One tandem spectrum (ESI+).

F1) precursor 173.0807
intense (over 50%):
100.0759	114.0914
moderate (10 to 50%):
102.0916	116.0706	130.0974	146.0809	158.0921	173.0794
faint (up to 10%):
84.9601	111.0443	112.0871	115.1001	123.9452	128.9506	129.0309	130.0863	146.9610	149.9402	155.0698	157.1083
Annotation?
Composition C8H13O4+; not identified further. A better scan would help confirm this. Much of the strong signal is not assigned to this ion. Observed at 0.3 min.

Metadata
Source: Homo sapiens
MS platform: Q Exactive
Study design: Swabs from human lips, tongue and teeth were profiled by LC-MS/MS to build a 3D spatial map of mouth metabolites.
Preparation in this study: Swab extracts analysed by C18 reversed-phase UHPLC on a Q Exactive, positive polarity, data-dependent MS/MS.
Material: mouth swab
Method: C18 RP-UHPLC, Q Exactive, positive mode
Data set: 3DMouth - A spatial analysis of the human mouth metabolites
Keywords: Human, Swab, Mouth, Teeth
Accession: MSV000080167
